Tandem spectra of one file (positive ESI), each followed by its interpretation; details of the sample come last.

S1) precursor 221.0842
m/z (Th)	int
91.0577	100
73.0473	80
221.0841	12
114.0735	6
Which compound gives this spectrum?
Likely metal adduct ion. RT 1075 s.

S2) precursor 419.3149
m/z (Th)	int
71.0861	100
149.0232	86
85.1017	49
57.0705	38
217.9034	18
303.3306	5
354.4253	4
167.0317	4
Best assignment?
Candidate ion formulas, none certain: C26H43O4+ (score 0.80, explains 56%). Top candidate: [M+H]+ of C26H42O4. If C26H43O4+: peaks explained: 149.0232 C8H5O3+, 85.1017 C6H13+, 71.0861 C5H11+, 57.0705 C4H9+. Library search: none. RT 1078 s.

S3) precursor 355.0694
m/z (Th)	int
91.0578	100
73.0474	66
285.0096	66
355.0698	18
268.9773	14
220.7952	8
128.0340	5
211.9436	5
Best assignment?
Likely siloxane background ion. RT 1070 s.

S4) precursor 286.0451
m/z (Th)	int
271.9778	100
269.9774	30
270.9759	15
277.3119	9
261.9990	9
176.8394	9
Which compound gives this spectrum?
Likely inorganic or metal-containing ion. A better scan would help confirm this. RT 1071 s.

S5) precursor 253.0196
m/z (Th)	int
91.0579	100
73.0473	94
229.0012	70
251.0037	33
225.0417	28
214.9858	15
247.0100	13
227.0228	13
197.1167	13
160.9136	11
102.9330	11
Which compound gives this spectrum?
Reads as iron adduct ion (FeC7H17O4S+). RT 1077 s.

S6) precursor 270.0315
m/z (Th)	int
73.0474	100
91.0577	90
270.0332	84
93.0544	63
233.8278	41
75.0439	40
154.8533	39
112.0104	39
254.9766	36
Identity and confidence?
Reads as aluminium adduct ion (AlC7H14NO6Cl+). A better scan would help confirm this. RT 1069 s.

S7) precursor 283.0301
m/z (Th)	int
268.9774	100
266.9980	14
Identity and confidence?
Likely inorganic or metal-containing ion. RT 1069 s.

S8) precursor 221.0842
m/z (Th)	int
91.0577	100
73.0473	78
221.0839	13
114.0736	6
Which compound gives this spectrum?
Likely metal adduct ion. RT 1069 s.

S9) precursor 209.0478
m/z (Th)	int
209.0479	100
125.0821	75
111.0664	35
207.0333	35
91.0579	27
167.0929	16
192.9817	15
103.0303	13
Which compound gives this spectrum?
Fragments with one fitting formula: 111.0664 C4H7N4+. No confident formula. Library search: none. RT 1070 s.

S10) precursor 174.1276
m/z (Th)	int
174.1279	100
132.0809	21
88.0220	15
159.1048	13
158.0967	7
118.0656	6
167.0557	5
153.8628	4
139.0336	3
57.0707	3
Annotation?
[M+H]+ of C12H15N, probably 2,2,4-Trimethyl-1,2-dihydroquinoline, CC1=CC(C)(C)Nc2ccccc21. RT 1069 s.
Candidates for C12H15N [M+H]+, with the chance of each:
2,2,4-Trimethyl-1,2-dihydroquinoline, CC1=CC(C)(C)Nc2ccccc21: 0.82
something else: 0.18
Peaks:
m/z 174.1279 C12H16N+ (precursor)
m/z 159.1048 C11H13N+•
m/z 158.0967 C11H12N+ (CH4 lost)
m/z 132.0809 C9H10N+ (C3H6 lost)
m/z 118.0656 C8H8N+ (C4H8 lost)
m/z 57.0707 C4H9+

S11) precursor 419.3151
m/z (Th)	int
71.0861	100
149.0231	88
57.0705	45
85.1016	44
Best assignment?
Fragments with one fitting formula: 149.0231 C8H5O3+, 85.1016 C6H13+, 71.0861 C5H11+. Often a marker: 149.0231 (phthalate); isomers are possible. No confident formula. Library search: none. RT 1073 s.

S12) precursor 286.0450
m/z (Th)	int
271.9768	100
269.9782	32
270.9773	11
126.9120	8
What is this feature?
Likely inorganic or metal-containing ion. A better scan would help confirm this. RT 1066 s.

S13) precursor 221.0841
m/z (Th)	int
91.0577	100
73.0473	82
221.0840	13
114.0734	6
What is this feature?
Likely metal adduct ion. RT 1080 s.

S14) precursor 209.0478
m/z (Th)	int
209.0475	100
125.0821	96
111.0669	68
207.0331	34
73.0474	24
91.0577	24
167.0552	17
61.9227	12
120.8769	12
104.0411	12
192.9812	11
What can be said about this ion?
Fragments with one fitting formula: 111.0669 C4H7N4+. No confident formula. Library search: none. RT 1076 s.

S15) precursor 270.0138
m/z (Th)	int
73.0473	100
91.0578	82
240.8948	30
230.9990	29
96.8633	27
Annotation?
Likely siloxane background ion. A better scan would help confirm this. RT 1074 s.

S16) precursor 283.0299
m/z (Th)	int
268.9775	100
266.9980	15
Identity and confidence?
Likely inorganic or metal-containing ion. RT 1074 s.

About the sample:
Species: Escherichia coli
MS platform: Q Exactive HF
Preparation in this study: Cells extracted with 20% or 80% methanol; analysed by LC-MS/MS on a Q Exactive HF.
Sample: extract: 20% methanol; genotype: wild type; strain: BW25113
Data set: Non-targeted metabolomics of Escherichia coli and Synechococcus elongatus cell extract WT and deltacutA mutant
Tags: CutA, PII-like
